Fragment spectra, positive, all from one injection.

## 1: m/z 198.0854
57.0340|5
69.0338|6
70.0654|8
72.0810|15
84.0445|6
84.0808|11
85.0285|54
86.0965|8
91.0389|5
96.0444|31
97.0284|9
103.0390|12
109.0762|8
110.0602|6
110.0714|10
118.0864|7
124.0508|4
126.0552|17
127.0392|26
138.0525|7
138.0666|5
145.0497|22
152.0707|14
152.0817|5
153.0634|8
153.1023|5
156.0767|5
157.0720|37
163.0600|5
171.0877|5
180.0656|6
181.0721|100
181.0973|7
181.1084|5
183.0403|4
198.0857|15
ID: By mass alone: 152.0817 C7H10N3O+, 118.0864 C5H12NO2+, 103.0390 C4H7O3+, 97.0284 C5H5O2+, 96.0444 C5H6NO+, 91.0389 C3H7O3+, 85.0285 C4H5O2+, 84.0808 C5H10N+, 84.0445 C4H6NO+, 72.0810 C4H10N+, 70.0654 C4H8N+, 69.0338 C4H5O+. It comes off at 0.3 min.

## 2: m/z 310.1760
56.0500|7 C3H6N+
69.0451|13 C3H5N2+
69.0703|11 C5H9+
70.0655|62 C4H8N+
72.0812|8 C4H10N+
74.0605|22 C3H8NO+
81.0339|9 C5H5O+
84.0447|18 C4H6NO+
84.0810|16 C5H10N+
86.0966|10 C5H12N+
96.0444|52 C5H6NO+
99.0442|10 C5H7O2+
99.0554|11 C4H7N2O+
101.0600|12 C5H9O2+
110.1098|7
116.0710|18 C5H10NO2+
117.0662|21 C4H9N2O2+
118.0864|16 C5H12NO2+
120.0810|87 C8H10N+
128.0708|9 C6H10NO2+
145.0613|17 C5H9N2O3+
153.0412|10
166.0865|72 C9H12NO2+
169.1339|15 C9H17N2O+
195.0659|10 C10H11O4+
197.1294|15 C10H17N2O2+
207.1136|25 C11H15N2O2+
211.1062|25
213.1237|8 C10H17N2O3+ (C5H7NO lost)
248.1284|14 C14H18NO3+ (CH6N2O lost)
265.1550|18 C14H21N2O3+ (CH3NO lost)
276.1230|10
292.1178|9
294.1332|15
306.3348|8
310.1777|100 C15H24N3O4+ precursor
ID: Ion formula probably C15H24N3O4+. It comes off at 0.9 min.
Chance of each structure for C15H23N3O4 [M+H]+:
0.10 Pro-Pro-Pro, O=C(O)C1CCCN1C(=O)C1CCCN1C(=O)C1CCCN1
0.90 something else

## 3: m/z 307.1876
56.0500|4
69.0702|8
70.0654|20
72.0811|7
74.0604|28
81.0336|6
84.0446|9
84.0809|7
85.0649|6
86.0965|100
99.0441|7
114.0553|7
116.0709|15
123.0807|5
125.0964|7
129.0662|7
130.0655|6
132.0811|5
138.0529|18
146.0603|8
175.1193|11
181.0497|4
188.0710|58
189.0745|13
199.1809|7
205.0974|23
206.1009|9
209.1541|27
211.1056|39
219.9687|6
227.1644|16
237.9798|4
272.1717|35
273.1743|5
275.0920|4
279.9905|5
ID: By mass alone: 129.0662 C5H9N2O2+, 125.0964 C8H13O+, 116.0709 C5H10NO2+, 114.0553 C5H8NO2+, 99.0441 C5H7O2+, 86.0965 C5H12N+, 85.0649 C5H9O+, 84.0809 C5H10N+, 84.0446 C4H6NO+, 81.0336 C5H5O+, 74.0604 C3H8NO+, 72.0811 C4H10N+, 70.0654 C4H8N+, 69.0702 C5H9+. It comes off at 1.9 min.

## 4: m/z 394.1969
69.0702|3
70.0655|6 C4H8N+
72.0811|4 C4H10N+
81.0337|3
84.0809|5 C5H10N+
86.0965|56 C5H12N+
87.0998|4
88.0394|7 C3H6NO2+
95.0492|3
116.0706|7 C5H10NO2+
120.0810|86 C8H10N+
121.0844|10
130.0654|4
132.1021|6 C6H14NO2+
136.0760|3
141.1026|10 C7H13N2O+
155.1181|4 C8H15N2O+
156.1020|11 C8H14NO2+
166.0864|17 C9H12NO2+
167.0821|3
172.0760|3
175.0867|12 C10H11N2O+
183.1132|12 C9H15N2O2+
190.0866|3
191.1182|3
200.1398|30 C9H18N3O2+
201.1238|100 C9H17N2O3+
202.1274|11
217.0972|9 C12H13N2O2+
228.1343|4
229.1184|8 C10H17N2O4+
235.1078|59 C12H15N2O3+
236.1109|8
247.1294|4
263.1024|11 C13H15N2O4+
279.1706|3
ID: C19H28N3O6+; most likely C19H27N3O6 as [M+H]+. No structure assigned. Likely class: Polypeptides. It comes off at 2.8 min.
Chance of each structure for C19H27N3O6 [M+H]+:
0.17 Asp-Phe-Ile, CCC(C)C(NC(=O)C(Cc1ccccc1)NC(=O)C(N)CC(=O)O)C(=O)O
0.04 Asp-Ile-Phe, CCC(C)C(NC(=O)C(N)CC(=O)O)C(=O)NC(Cc1ccccc1)C(=O)O
0.79 something else

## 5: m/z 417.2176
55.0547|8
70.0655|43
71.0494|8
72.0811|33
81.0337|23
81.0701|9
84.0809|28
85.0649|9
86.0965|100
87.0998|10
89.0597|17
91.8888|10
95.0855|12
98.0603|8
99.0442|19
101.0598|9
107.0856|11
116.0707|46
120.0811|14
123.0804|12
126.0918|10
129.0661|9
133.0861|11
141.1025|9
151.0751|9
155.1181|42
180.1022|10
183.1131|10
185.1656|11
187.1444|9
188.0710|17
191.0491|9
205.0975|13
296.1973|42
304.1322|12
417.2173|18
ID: By mass alone: 155.1181 C8H15N2O+, 141.1025 C7H13N2O+, 133.0861 C6H13O3+, 129.0661 C5H9N2O2+, 126.0918 C7H12NO+, 123.0804 C8H11O+, 120.0811 C8H10N+, 116.0707 C5H10NO2+, 107.0856 C8H11+, 101.0598 C5H9O2+, 99.0442 C5H7O2+, 98.0603 C5H8NO+, 95.0855 C7H11+, 89.0597 C4H9O2+, 86.0965 C5H12N+, 85.0649 C5H9O+, 84.0809 C5H10N+, 81.0701 C6H9+, 81.0337 C5H5O+, 72.0811 C4H10N+, 71.0494 C4H7O+, 70.0655 C4H8N+, 55.0547 C4H7+. It comes off at 2.9 min.

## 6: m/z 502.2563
71.0494|6 C4H7O+
81.0699|7 C6H9+
83.0856|9 C6H11+
84.0811|6 C5H10N+
86.0965|8 C5H12N+
89.0599|8
91.8893|6
93.0699|6 C7H9+
95.0493|11 C6H7O+
99.0442|6 C5H7O2+
104.1072|6 C5H14NO+
107.0858|10 C8H11+
116.0708|6 C5H10NO2+
123.0807|11 C8H11O+
125.0964|9 C8H13O+
126.0915|7 C7H12NO+
127.0754|6 C7H11O2+
129.1640|6 C9H21+
137.0604|7 C8H9O2+
137.0969|7 C9H13O+
138.0919|6 C8H12NO+
145.1016|6 C11H13+
155.1070|7 C9H15O2+
180.1024|12 C10H14NO2+
200.9999|5
212.0710|6 C13H10NO2+
273.1236|15 C15H17N2O3+
288.3334|6
333.1449|14 C17H21N2O5+
345.1447|100 C18H21N2O5+
346.1486|23
347.1603|11 C18H23N2O5+
348.1650|10
359.1597|7 C19H23N2O5+
377.1495|19
470.2305|8 C25H32N3O6+ (CH4O lost)
ID: Ion formula probably C26H36N3O7+. This scan alone may not settle the call. It comes off at 3.7 min.

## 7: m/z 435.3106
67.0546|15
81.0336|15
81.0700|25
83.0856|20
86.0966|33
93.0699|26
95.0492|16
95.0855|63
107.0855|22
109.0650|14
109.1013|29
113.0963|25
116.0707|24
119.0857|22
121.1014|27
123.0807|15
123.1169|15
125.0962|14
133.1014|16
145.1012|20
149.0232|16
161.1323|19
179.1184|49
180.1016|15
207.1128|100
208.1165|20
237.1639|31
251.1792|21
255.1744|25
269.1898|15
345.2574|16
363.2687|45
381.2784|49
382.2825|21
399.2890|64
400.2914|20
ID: Losses from the precursor: 2 H2O to 399.2890, 3 H2O to 381.2784. By mass alone: 161.1323 C12H17+, 149.0232 C8H5O3+, 145.1012 C11H13+, 133.1014 C10H13+, 125.0962 C8H13O+, 123.1169 C9H15+, 123.0807 C8H11O+, 121.1014 C9H13+, 119.0857 C9H11+, 116.0707 C5H10NO2+, 113.0963 C7H13O+, 109.1013 C8H13+, 109.0650 C7H9O+, 107.0855 C8H11+, 95.0855 C7H11+, 95.0492 C6H7O+, 93.0699 C7H9+, 86.0966 C5H12N+, 83.0856 C6H11+, 81.0700 C6H9+, 81.0336 C5H5O+, 67.0546 C5H7+. It comes off at 3.7 min.

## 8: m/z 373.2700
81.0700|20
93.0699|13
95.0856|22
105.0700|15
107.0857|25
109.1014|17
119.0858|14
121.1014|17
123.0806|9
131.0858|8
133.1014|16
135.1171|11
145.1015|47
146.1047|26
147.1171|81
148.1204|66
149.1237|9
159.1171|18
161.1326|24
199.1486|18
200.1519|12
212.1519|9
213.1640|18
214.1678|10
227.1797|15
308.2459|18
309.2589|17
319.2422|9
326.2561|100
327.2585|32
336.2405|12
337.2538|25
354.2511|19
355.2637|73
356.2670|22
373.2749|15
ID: By mass alone: 161.1326 C12H17+, 159.1171 C12H15+, 147.1171 C11H15+, 145.1015 C11H13+, 135.1171 C10H15+, 133.1014 C10H13+, 131.0858 C10H11+, 123.0806 C8H11O+, 121.1014 C9H13+, 119.0858 C9H11+, 109.1014 C8H13+, 107.0857 C8H11+, 105.0700 C8H9+, 95.0856 C7H11+, 93.0699 C7H9+, 81.0700 C6H9+. It comes off at 4.8 min.

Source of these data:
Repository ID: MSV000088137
